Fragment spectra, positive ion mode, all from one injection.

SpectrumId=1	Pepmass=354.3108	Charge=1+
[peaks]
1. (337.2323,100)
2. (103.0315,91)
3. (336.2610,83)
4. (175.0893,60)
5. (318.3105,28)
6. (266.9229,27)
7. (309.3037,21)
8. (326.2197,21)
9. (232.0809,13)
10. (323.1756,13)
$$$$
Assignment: Likely siloxane background ion. This scan alone may not settle the call. (p = 0.93). Retention time: 9.9 min.

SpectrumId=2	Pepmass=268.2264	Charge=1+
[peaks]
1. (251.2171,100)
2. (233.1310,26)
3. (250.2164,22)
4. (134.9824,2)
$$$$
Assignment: Ion formula probably C16H30NO2+. Some main peaks are unassigned, so the spectrum may be mixed. Retention time: 10.0 min.

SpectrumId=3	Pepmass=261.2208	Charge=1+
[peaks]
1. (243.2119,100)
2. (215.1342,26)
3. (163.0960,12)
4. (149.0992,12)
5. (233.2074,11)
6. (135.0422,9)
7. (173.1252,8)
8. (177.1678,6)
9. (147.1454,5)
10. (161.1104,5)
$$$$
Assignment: Ion formula probably C18H29O+. This scan alone may not settle the call. Retention time: 10.1 min.

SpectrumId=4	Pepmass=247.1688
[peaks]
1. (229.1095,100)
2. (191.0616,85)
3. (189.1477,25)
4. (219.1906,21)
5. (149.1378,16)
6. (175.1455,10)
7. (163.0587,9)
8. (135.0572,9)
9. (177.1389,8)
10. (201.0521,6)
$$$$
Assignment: Composition C16H23O2+; not identified further. This scan alone may not settle the call. Some main peaks are unassigned, so the spectrum may be mixed. Retention time: 10.1 min.

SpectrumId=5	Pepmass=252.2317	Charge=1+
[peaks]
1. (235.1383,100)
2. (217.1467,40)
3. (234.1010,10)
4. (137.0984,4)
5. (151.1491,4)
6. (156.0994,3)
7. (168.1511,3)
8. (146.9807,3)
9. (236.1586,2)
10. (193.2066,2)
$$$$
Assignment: Composition C16H30NO+; not identified further. This scan alone may not settle the call. Some main peaks are unassigned, so the spectrum may be mixed. Retention time: 10.2 min.

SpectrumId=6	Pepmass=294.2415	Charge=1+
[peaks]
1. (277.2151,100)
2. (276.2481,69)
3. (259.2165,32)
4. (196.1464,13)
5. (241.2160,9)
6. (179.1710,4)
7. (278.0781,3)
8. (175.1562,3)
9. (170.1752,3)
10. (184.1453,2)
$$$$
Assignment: Composition C18H32NO2+; not identified further. This scan alone may not settle the call. (p = 0.98). Retention time: 10.2 min.
Peak assignments: m/z 241.2160 C15H29O2+ (C3H3N lost); m/z 277.2151 C18H29O2+ (NH3 lost)

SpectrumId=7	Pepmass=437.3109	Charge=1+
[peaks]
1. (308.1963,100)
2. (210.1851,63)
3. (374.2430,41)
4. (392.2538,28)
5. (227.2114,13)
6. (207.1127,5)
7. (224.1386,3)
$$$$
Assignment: Ion formula probably C23H41N4O4+. (p = 0.54). Retention time: 10.2 min.
Peak assignments: m/z 207.1127 C11H15N2O2+; m/z 210.1851 C13H24NO+; m/z 227.2114 C13H27N2O+; m/z 308.1963 C16H26N3O3+; m/z 374.2430 C21H32N3O3+ (C2H9NO lost); m/z 392.2538 C21H34N3O4+ (C2H7N lost)

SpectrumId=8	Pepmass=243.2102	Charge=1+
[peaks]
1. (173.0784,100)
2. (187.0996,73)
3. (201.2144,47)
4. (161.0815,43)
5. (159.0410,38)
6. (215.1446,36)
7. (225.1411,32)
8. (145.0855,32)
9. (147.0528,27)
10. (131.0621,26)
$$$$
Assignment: Ion formula probably C18H27+. May be an in-source fragment. Some main peaks are unassigned, so the spectrum may be mixed. Retention time: 10.3 min.

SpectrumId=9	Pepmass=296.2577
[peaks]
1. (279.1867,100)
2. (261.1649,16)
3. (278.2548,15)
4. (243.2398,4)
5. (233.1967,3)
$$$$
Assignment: Composition C18H34NO2+; not identified further. This scan alone may not settle the call. Some main peaks are unassigned, so the spectrum may be mixed. Retention time: 10.3 min.

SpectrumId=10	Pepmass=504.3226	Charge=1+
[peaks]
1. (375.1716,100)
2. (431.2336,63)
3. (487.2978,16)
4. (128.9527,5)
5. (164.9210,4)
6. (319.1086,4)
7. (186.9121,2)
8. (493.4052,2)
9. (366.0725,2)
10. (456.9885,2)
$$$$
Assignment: Ion formula probably C29H47NO4P+. (p = 0.59). Retention time: 10.3 min.
Peak assignments: m/z 375.1716 C21H28O4P+; m/z 431.2336 C25H36O4P+ (C4H11N lost); m/z 487.2978 C29H44O4P+ (NH3 lost)
Possible structures for C29H43O4P [M+NH4]+ (probability): CC(C)(C)c1cc2c(c(C(C)(C)C)c1)OP(=O)(O)Oc1c(cc(C(C)(C)C)cc1C(C)(C)C)C2, p=0.47; other, p=0.53

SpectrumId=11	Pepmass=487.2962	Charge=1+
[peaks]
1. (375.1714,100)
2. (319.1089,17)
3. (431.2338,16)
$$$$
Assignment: [M+H]+ of C29H43O4P; best candidate, uncertain: CC(C)(C)c1cc2c(c(C(C)(C)C)c1)OP(=O)(O)Oc1c(cc(C(C)(C)C)cc1C(C)(C)C)C2. Class: Organic phosphoric acids and derivatives. (p = 0.52). Retention time: 10.4 min.
Peak assignments: m/z 319.1089 C17H20O4P+; m/z 375.1714 C21H28O4P+; m/z 431.2338 C25H36O4P+ (C4H8 lost)
Possible structures for C29H43O4P [M+H]+ (probability): CC(C)(C)c1cc2c(c(C(C)(C)C)c1)OP(=O)(O)Oc1c(cc(C(C)(C)C)cc1C(C)(C)C)C2, p=0.52; CC(C)(C)c1ccc2c(C(C)(C)C)c1Cc1c(C(C)(C)C)ccc(c1C(C)(C)C)OP(=O)(O)O2, p=0.04; COP1(=O)Oc2c(cc(C(C)(C)C)cc2C(C)(C)C)-c2cc(C(C)(C)C)cc(C(C)(C)C)c2O1, p=0.04; CC(C)(C)c1cc2c(c(C(C)(C)C)c1)Cc1c(cc(C(C)(C)C)cc1C(C)(C)C)OP(=O)(O)O2, p=0.04; other, p=0.36

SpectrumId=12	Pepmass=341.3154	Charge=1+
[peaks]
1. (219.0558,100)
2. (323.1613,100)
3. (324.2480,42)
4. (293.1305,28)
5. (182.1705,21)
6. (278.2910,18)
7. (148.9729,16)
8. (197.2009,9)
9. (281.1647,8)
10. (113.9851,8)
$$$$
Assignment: Ion formula probably C20H41N2O2+. This scan alone may not settle the call. Some main peaks are unassigned, so the spectrum may be mixed. Retention time: 10.4 min.

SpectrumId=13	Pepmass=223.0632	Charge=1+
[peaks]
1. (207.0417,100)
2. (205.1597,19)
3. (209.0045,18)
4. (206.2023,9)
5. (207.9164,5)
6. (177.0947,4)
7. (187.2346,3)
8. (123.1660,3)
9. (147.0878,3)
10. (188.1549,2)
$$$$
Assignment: Likely siloxane background ion. This scan alone may not settle the call. (p = 0.93). Retention time: 10.5 min.

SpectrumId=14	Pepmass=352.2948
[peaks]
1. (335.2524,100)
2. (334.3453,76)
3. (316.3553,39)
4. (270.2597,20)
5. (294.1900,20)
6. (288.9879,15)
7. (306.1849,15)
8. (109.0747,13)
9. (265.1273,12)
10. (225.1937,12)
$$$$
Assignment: Ion formula probably C20H38N3O2+. This scan alone may not settle the call. Some main peaks are unassigned, so the spectrum may be mixed. Retention time: 10.5 min.

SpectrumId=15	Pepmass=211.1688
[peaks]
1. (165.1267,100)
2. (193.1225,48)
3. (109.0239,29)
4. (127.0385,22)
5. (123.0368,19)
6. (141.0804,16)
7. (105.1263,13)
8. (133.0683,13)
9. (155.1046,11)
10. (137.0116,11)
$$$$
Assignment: Ion formula probably C13H23O2+. Some main peaks are unassigned, so the spectrum may be mixed. Retention time: 10.6 min.

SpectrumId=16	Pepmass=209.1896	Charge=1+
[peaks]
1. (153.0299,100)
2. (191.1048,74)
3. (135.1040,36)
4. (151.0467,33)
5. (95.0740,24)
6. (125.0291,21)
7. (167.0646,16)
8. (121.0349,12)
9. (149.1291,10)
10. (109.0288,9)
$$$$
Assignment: Composition C14H25O+; not identified further. This scan alone may not settle the call. Some main peaks are unassigned, so the spectrum may be mixed. Retention time: 10.6 min.

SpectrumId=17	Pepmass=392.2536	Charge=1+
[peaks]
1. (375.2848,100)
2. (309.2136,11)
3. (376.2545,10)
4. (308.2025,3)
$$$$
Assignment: Composition C21H34N3O4+; not identified further. This scan alone may not settle the call. Some main peaks are unassigned, so the spectrum may be mixed. Retention time: 10.6 min.

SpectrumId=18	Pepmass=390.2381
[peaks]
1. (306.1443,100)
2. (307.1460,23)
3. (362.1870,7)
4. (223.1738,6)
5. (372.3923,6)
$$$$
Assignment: Composition C21H32N3O4+; not identified further. This scan alone may not settle the call. (p = 0.91). Retention time: 10.7 min.
Peak assignments: m/z 306.1443 C15H20N3O4+ (C6H12 lost)

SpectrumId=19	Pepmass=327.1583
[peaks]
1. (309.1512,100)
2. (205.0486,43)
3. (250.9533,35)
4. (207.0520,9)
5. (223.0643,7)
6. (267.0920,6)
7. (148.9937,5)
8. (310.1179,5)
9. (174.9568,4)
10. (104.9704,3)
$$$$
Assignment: Ion formula probably C20H23O4+. Retention time: 10.8 min.

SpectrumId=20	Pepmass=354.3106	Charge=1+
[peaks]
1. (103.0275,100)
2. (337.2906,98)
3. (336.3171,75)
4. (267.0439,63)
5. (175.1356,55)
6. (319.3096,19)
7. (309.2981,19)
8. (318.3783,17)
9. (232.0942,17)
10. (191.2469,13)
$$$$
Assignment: Likely siloxane background ion. This scan alone may not settle the call. (p = 0.93). Retention time: 10.9 min.

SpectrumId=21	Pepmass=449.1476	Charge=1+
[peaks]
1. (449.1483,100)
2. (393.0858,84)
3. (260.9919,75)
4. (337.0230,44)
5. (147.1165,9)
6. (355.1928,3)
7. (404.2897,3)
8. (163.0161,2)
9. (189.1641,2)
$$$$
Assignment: Neutral losses: C4H8 to 393.0858. Low-mass fragments fit 147.1165 C11H15+. Tentative formulas, best first: C20H25N4O6S+, score 0.36. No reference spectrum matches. Retention time: 10.9 min.

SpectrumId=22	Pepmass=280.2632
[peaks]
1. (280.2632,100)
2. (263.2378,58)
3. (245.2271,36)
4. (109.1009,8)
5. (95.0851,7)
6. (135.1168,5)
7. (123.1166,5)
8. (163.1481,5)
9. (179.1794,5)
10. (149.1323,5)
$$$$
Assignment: Composition C18H34NO+; not identified further. Retention time: 10.9 min.

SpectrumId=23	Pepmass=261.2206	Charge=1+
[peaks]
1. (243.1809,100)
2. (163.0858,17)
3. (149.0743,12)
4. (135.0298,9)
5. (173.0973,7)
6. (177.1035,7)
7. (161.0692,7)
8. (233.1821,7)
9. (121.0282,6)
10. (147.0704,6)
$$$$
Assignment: Ion formula probably C18H29O+. This scan alone may not settle the call. Some main peaks are unassigned, so the spectrum may be mixed. Retention time: 11.0 min.

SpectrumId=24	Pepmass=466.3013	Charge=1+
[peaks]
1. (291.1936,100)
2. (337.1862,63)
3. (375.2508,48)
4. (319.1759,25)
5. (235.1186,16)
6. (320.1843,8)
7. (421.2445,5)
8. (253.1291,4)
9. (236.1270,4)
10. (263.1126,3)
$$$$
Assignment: No formula scored well. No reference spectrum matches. Retention time: 11.0 min.

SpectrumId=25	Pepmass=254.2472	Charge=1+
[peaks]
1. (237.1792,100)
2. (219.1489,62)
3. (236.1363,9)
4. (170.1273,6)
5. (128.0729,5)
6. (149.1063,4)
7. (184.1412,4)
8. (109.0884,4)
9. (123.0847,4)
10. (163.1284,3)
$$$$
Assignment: Composition C16H32NO+; not identified further. This scan alone may not settle the call. Some main peaks are unassigned, so the spectrum may be mixed. Retention time: 11.2 min.

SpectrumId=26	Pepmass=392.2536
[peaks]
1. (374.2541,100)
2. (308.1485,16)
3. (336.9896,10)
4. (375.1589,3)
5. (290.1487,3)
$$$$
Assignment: Composition C21H34N3O4+; not identified further. This scan alone may not settle the call. Some main peaks are unassigned, so the spectrum may be mixed. Retention time: 11.2 min.

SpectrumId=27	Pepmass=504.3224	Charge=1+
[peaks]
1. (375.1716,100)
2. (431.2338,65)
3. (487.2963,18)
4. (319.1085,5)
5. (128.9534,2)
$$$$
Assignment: Ion formula probably C29H47NO4P+. (p = 0.59). Retention time: 11.3 min.
Peak assignments: m/z 319.1085 C17H20O4P+; m/z 375.1716 C21H28O4P+; m/z 431.2338 C25H36O4P+ (C4H11N lost); m/z 487.2963 C29H44O4P+ (NH3 lost)
Possible structures for C29H43O4P [M+NH4]+ (probability): CC(C)(C)c1cc2c(c(C(C)(C)C)c1)OP(=O)(O)Oc1c(cc(C(C)(C)C)cc1C(C)(C)C)C2, p=0.47; other, p=0.53

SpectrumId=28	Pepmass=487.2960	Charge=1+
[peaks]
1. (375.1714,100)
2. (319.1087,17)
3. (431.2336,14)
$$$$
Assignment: [M+H]+ of C29H43O4P; best candidate, uncertain: CC(C)(C)c1cc2c(c(C(C)(C)C)c1)OP(=O)(O)Oc1c(cc(C(C)(C)C)cc1C(C)(C)C)C2. Class: Organic phosphoric acids and derivatives. (p = 0.54). Retention time: 11.3 min.
Peak assignments: m/z 319.1087 C17H20O4P+; m/z 375.1714 C21H28O4P+; m/z 431.2336 C25H36O4P+ (C4H8 lost)
Possible structures for C29H43O4P [M+H]+ (probability): CC(C)(C)c1cc2c(c(C(C)(C)C)c1)OP(=O)(O)Oc1c(cc(C(C)(C)C)cc1C(C)(C)C)C2, p=0.54; CC(C)(C)c1ccc2c(C(C)(C)C)c1Cc1c(C(C)(C)C)ccc(c1C(C)(C)C)OP(=O)(O)O2, p=0.04; COP1(=O)Oc2c(cc(C(C)(C)C)cc2C(C)(C)C)-c2cc(C(C)(C)C)cc(C(C)(C)C)c2O1, p=0.04; CC(C)(C)c1cc2c(c(C(C)(C)C)c1)Cc1c(cc(C(C)(C)C)cc1C(C)(C)C)OP(=O)(O)O2, p=0.04; other, p=0.34

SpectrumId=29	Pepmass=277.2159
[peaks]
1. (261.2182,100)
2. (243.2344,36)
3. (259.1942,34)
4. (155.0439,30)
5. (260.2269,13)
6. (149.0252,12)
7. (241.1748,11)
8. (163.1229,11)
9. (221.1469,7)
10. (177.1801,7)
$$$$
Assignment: Ion formula probably C18H29O2+. This scan alone may not settle the call. Some main peaks are unassigned, so the spectrum may be mixed. Retention time: 11.4 min.

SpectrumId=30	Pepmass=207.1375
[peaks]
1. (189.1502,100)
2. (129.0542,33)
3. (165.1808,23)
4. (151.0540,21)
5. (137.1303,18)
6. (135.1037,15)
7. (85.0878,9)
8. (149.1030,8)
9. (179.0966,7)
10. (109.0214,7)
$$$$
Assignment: Composition C13H19O2+; not identified further. This scan alone may not settle the call. Some main peaks are unassigned, so the spectrum may be mixed. Retention time: 11.6 min.

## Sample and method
Source: Homo sapiens
MS platform: LTQ Orbitrap Velos
Material: Calu-3 2B4 cells
Method: lipidomics, positive mode
Time: 24 hours
Treatment: MERS-CoV delta4b mutant infection
Data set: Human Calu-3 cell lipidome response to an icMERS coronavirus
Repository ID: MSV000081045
